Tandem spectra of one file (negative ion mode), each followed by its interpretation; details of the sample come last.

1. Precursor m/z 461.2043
- VERY STRONG (50-100%): 61.988 / 57.035 [C3H5O-]
- STRONG (15-50%): 415.233 / 113.061 [C6H9O2-] / 112.986 / 99.046 [C5H7O2-] / 97.066 [C6H9O-] / 87.009 [C3H3O3-] / 73.029 [C3H5O2-] / 59.014 [C2H3O2-]
Assignment: Ion formula probably C21H33O11-. The spectrum may be mixed. RT 113 s. Collision energy 28.

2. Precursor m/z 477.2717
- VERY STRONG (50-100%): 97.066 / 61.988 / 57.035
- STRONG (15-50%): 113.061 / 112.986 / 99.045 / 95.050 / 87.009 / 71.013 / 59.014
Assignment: Ranked ion formulas (unconfirmed): C24H37N4O6- (88% of fragment height). Small ions: 113.061 C6H9O2-, 99.045 C5H7O2-, 97.066 C6H9O-, 95.050 C6H7O-, 87.009 C3H3O3-, 59.014 C2H3O2-, 57.035 C3H5O-. The spectrum may be mixed. RT 113 s. Collision energy 28.

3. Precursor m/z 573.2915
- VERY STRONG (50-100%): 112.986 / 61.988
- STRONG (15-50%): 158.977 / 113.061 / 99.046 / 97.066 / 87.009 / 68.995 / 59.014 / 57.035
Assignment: Ion formula probably C28H45O12-. Another ion of the same compound would help confirm this. Much of the strong signal is not assigned to this ion. The spectrum may be mixed. RT 113 s. Collision energy 28.

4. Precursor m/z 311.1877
- VERY STRONG (50-100%): 311.186 [precursor] / 267.197 [C16H27O3- (loss of CO2)]
- STRONG (15-50%): 293.213 / 293.176 [C17H25O4- (loss of H2O)]
- MEDIUM (4-15%): 249.187 [C16H25O2- (loss of CH2O3)] / 171.103 [C9H15O3- (loss of C8H12O2)] / 163.113 [C11H15O- (loss of C6H12O4)] / 72.992 [C2HO3-] / 59.014 [C2H3O2-] / 57.035 [C3H5O-]
Assignment: Ion formula probably C17H27O5-. RT 114 s. Collision energy 28.

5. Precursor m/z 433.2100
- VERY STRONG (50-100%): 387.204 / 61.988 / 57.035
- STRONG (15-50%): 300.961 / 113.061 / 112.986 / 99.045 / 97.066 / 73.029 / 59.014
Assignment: Ranked ion formulas (unconfirmed): C21H29N4O6- (81% of fragment height). Assuming C21H29N4O6-: fragments: 387.204 C20H27N4O4-, 113.061 C6H9O2-, 99.045 C5H7O2-, 97.066 C6H9O-, 73.029 C3H5O2-, 59.014 C2H3O2-, 57.035 C3H5O-. Neutral losses: CH2O2 to 387.204. RT 114 s. Collision energy 28.

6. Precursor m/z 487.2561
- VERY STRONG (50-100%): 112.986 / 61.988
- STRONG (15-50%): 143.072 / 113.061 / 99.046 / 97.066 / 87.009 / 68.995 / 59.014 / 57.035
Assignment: Small ions: 143.072 C7H11O3-, 113.061 C6H9O2-, 99.046 C5H7O2-, 97.066 C6H9O-, 87.009 C3H3O3-, 59.014 C2H3O2-, 57.035 C3H5O-. The spectrum may be mixed. RT 114 s. Collision energy 28.

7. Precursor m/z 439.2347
- VERY STRONG (50-100%): 393.229 [C22H33O6- (loss of CH2O2)] / 112.986
- STRONG (15-50%): 157.052 [C7H9O4-] / 113.025 [C5H5O3-] / 87.009 [C3H3O3-] / 85.029 [C4H5O2-] / 68.995 / 61.988 / 59.014 [C2H3O2-] / 57.035 [C3H5O-]
Assignment: Ion formula probably C23H35O8-. The spectrum may be mixed. RT 114 s. Collision energy 28.

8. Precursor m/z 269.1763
- VERY STRONG (50-100%): 269.176 [precursor] / 227.166 [C13H23O3- (loss of C2H2O)]
- STRONG (15-50%): 153.129 [C10H17O- (loss of C5H8O3)]
- MEDIUM (4-15%): 251.165 [C15H23O3- (loss of H2O)] / 225.187 [C14H25O2- (loss of CO2)] / 225.149 [C13H21O3- (loss of C2H4O)] / 207.175 [C14H23O- (loss of CH2O3)] / 129.056 [C6H9O3- (loss of C9H16O)] / 59.014 [C2H3O2-] / 57.035 [C3H5O-]
Assignment: [M-H]- of C15H26O4; best candidate, uncertain: Ethylene brassylate, O=C1CCCCCCCCCCCC(=O)OCCO1. Likely class: Carboxylic acids and derivatives. RT 115 s. Collision energy 28.
Chance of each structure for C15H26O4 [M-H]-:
Ethylene brassylate, O=C1CCCCCCCCCCCC(=O)OCCO1: 69%
none of these: 31%

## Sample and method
Sample origin: Mus musculus
MS platform: Thermo Q Exactive HF hybrid Orbitrap
Preparation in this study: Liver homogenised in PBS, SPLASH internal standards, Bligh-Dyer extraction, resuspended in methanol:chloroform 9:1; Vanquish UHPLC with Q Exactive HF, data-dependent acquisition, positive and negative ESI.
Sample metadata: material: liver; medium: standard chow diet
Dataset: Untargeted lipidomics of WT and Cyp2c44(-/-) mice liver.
